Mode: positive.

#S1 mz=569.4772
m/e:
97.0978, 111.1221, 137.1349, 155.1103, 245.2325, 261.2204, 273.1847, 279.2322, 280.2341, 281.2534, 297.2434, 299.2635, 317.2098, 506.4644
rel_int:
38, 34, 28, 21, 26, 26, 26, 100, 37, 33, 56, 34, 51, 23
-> Ion formula probably C34H65O6+. Some main peaks are unassigned, so the spectrum may be mixed. RT = 372 s

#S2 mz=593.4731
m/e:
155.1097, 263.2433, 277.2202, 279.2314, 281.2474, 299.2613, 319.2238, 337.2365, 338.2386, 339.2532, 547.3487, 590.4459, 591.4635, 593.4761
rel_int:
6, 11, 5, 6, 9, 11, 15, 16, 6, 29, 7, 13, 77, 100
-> Ion formula probably C36H63O6+. What was isolated is the M+2 isotope of that ion. (p = 0.62). RT = 370 s

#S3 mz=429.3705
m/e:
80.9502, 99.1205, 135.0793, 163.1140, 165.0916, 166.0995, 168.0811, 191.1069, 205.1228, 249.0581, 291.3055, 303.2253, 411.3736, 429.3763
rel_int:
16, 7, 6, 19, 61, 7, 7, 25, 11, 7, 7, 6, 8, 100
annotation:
-, -, C9H11O+, -, C10H13O2+, -, -, C12H15O2+, C13H17O2+, -, C21H39+, -, -, C29H49O2+ (precursor)
-> Ion formula probably C29H49O2+. (p = 0.81). RT = 423 s

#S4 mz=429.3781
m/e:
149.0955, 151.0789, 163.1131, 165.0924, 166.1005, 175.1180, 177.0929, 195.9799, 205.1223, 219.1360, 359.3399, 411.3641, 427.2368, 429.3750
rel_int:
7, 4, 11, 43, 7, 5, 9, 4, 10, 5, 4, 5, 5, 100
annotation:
C10H13O+, -, C11H15O+, C10H13O2+, -, -, C11H13O2+, -, C13H17O2+, C14H19O2+, -, C29H47O+ (H2O lost), -, C29H49O2+ (precursor)
-> Ion formula C29H49O2+; adduct and structure open. A better scan would help confirm this. (p = 0.96). RT = 421 s

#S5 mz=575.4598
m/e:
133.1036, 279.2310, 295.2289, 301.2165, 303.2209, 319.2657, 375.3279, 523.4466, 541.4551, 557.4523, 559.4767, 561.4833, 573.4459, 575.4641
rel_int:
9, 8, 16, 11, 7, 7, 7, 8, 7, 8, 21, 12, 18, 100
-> Neutral losses: H2O to 557.4523. No confident formula. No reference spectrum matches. RT = 377 s

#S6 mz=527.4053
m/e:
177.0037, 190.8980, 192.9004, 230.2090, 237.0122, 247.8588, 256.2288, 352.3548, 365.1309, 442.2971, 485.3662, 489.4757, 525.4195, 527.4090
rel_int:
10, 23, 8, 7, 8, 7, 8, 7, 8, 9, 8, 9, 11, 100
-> No confident formula. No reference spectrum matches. RT = 395 s

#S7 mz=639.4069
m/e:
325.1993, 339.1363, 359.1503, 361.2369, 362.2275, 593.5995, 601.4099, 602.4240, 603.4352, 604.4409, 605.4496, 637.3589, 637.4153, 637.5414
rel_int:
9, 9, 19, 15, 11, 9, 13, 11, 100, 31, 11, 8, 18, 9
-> Neutral losses: HCl to 603.4352. No confident formula. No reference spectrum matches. RT = 373 s

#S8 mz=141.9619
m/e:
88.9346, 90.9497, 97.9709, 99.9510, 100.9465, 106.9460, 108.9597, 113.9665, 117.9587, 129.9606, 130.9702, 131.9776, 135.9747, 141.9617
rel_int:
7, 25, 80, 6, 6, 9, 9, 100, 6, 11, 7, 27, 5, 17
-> Reads as inorganic or metal-containing ion. (p = 0.80). RT = 458 s

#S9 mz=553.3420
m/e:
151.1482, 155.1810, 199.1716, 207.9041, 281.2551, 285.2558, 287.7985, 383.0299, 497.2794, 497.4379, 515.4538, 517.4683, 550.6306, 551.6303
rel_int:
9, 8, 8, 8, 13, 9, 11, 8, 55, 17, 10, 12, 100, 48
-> Neutral losses: C4H8 to 497.2794. Small ions: 155.1810 C11H23+. No confident formula. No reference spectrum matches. RT = 384 s

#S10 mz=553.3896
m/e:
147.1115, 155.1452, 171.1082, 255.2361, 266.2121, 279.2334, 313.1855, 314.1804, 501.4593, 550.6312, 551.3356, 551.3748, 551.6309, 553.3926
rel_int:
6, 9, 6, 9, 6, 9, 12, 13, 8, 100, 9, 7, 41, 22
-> Small ions: 147.1115 C6H15N2O2+. No confident formula. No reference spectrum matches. RT = 391 s

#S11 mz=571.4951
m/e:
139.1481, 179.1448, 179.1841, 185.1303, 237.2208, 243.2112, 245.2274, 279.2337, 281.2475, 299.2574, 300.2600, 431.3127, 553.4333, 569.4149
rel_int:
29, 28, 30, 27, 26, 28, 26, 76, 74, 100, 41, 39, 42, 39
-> Small ions: 139.1481 C10H19+. No confident formula. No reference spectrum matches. RT = 369 s

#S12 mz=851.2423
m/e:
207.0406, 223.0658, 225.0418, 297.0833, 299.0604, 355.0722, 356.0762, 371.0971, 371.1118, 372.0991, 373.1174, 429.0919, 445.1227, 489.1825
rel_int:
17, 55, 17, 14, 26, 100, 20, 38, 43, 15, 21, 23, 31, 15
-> Reads as siloxane background ion. A better scan would help confirm this. (p = 0.80). RT = 409 s

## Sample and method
Source: Homo sapiens
MS platform: maXis
Study design: Human blood plasma was collected over time after a dose of probe drugs (omeprazole, dextromethorphan, caffeine, midazolam) before and after antibiotic treatment to test how the gut microbiome affects drug metabolism. The data also serve to test ion identity networking.
Preparation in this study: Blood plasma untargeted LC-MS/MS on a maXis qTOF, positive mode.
Sample: time: 000 min after dosing; treatment: probe drugs (omeprazole, dextromethorphan, caffeine, midazolam); material: blood plasma; method: LC-MS/MS positive mode maXis; clinical group: before antibiotics
Data set: INN - Drug Metabolism Blood
